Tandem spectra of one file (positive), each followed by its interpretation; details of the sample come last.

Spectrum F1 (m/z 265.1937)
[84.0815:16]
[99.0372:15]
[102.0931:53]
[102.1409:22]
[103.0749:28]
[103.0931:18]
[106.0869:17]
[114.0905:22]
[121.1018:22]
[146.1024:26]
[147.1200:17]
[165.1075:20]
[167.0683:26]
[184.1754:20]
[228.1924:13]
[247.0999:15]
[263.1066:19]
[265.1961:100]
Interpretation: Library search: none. No confident formula. By mass alone: 121.1018 C9H13+, 106.0869 C4H12NO2+, 102.0931 C5H12NO+, 84.0815 C5H10N+. Eluted at 2.2 min.

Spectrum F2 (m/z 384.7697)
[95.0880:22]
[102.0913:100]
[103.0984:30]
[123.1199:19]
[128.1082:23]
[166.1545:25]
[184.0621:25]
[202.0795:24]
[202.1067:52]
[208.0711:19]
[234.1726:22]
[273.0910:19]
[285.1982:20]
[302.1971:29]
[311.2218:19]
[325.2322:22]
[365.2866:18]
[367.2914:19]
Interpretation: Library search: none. No confident formula. By mass alone: 103.0984 C3H11N4+. Eluted at 2.3 min.

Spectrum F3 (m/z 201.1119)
[81.0686:14] = C6H9+
[95.0841:7] = C7H11+
[110.0723:10]
[127.0509:11]
[137.0567:16]
[139.0925:10]
[149.0954:12]
[155.0709:32] = C8H11O3+
[159.9691:12]
[167.0762:9]
[173.0854:10]
[173.1146:10]
[174.0934:20]
[183.1020:100] = C10H15O3+
[183.1446:8]
[184.1096:12]
[192.0717:14]
Interpretation: Tentative composition C10H17O4+. Eluted at 3.8 min.

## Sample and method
Species named by the depositors: Homo sapiens
Mass spectrometer: maXis
Time: Week 11
Material: shirt swab
Method: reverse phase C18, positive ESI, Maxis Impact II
Title: Lululemon clothes study
Keywords: clothes, beauty
